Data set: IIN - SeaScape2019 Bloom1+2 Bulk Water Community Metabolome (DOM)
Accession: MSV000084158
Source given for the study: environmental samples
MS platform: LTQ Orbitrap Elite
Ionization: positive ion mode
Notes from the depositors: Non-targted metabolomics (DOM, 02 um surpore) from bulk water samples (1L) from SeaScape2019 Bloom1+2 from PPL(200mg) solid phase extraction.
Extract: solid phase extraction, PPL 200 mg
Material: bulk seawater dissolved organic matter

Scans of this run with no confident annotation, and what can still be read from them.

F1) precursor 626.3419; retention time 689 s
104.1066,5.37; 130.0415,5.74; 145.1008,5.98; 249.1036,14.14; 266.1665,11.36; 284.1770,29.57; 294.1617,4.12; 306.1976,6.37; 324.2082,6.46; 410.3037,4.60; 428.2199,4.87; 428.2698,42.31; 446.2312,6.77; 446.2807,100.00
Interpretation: Losses from the precursor: C6H12O6 to 446.2807. Low-mass fragments fit 145.1008 C11H13+, 104.1066 C5H14NO+.

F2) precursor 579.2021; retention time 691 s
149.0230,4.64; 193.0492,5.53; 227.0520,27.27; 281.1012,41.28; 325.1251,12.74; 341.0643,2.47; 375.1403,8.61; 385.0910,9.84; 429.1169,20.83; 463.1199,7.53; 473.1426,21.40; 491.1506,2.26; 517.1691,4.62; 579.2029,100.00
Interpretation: C26H36NaO13+; most likely C26H36O13 as [M+Na]+. No structure assigned. This scan alone may not settle the call.
Fragment ions: 579.2029 = precursor | 491.1506 = C22H28NaO11+ loss of C4H8O2 | 473.1426 = C24H25O10+ | 463.1199 = C20H24NaO11+ | 375.1403 = C18H24NaO7+ | 325.1251 = C14H22NaO7+ | 281.1012 = C14H17O6+ | 227.0520 = C8H12NaO6+ | 193.0492 = C10H9O4+ | 149.0230 = C8H5O3+

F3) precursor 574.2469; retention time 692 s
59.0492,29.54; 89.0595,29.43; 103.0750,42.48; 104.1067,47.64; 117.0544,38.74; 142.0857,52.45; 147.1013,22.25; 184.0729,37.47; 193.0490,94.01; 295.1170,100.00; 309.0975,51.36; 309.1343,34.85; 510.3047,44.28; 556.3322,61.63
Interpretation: Low-mass fragments fit 147.1013 C7H15O3+, 142.0857 C7H12NO2+, 117.0544 C5H9O3+, 104.1067 C5H14NO+, 103.0750 C5H11O2+, 89.0595 C4H9O2+, 59.0492 C3H7O+.

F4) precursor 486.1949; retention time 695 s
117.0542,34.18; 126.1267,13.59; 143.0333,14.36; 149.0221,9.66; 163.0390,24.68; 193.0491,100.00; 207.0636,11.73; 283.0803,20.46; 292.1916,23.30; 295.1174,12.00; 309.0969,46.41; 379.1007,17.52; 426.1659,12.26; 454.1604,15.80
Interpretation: C22H32NO11+; most likely C22H28O11 as [M+NH4]+. No structure assigned.
Fragment ions: 295.1174 = C15H19O6+ | 283.0803 = C13H15O7+ | 207.0636 = C11H11O4+ | 193.0491 = C10H9O4+ | 163.0390 = C9H7O3+ | 149.0221 = C8H5O3+ | 143.0333 = C6H7O4+ | 117.0542 = C5H9O3+

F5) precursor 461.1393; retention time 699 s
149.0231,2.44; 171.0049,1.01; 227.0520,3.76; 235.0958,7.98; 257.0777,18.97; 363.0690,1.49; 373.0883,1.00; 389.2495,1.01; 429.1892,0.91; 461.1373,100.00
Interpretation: Unassigned.

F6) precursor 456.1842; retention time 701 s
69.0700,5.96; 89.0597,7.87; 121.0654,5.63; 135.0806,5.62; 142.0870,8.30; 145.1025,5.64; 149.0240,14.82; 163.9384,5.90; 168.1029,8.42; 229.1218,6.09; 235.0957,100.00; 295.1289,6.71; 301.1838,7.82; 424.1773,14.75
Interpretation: C21H30NO10+; most likely C21H26O10 as [M+NH4]+. No structure assigned. This ion alone may not settle the call.
Fragment ions: 235.0957 = C13H15O4+ | 229.1218 = C15H17O2+ | 135.0806 = C9H11O+ | 89.0597 = C4H9O2+ | 69.0700 = C5H9+

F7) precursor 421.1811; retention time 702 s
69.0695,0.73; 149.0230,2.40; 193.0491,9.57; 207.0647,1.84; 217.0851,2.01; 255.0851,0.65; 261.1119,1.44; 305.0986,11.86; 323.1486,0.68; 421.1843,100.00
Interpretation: C20H30NaO8+; most likely C20H30O8 as [M+Na]+. No structure assigned. This scan alone may not settle the call.
Structure candidates for C20H30O8 [M+Na]+, most likely first: bis[2-(2-ethoxyethoxy)ethyl] benzene-1,2-dicarboxylate, CCOCCOCCOC(=O)c1ccccc1C(=O)OCCOCCOCC: 14% | bis[2-(2-ethoxyethoxy)ethyl] benzene-1,3-dicarboxylate, CCOCCOCCOC(=O)c1cccc(C(=O)OCCOCCOCC)c1: 7% | bis[2-(2-ethoxyethoxy)ethyl] benzene-1,4-dicarboxylate, CCOCCOCCOC(=O)c1ccc(C(=O)OCCOCCOCC)cc1: 7% | bis[1-(1-ethoxyethoxy)ethyl] benzene-1,4-dicarboxylate, CCOC(C)OC(C)OC(=O)c1ccc(C(=O)OC(C)OC(C)OCC)cc1: 4% | bis[2,2-bis(hydroxymethyl)butyl] benzene-1,4-dicarboxylate, CCC(CO)(CO)COC(=O)c1ccc(C(=O)OCC(CC)(CO)CO)cc1: 3% | not listed: 65%
Fragment ions: 421.1843 = precursor | 323.1486 = C17H23O6+ loss of C3H7NaO2 | 305.0986 = C14H18NaO6+ | 261.1119 = C15H17O4+ | 255.0851 = C12H15O6+ | 217.0851 = C13H13O3+ | 207.0647 = C11H11O4+ | 193.0491 = C10H9O4+ | 149.0230 = C8H5O3+ | 69.0695 = C5H9+

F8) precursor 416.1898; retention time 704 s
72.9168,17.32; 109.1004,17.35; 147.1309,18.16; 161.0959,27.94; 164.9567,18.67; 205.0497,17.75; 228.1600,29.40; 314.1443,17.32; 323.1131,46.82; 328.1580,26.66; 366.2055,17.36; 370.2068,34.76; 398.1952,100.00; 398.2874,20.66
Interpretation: The ion is C19H30NO9+. This scan alone may not settle the call.
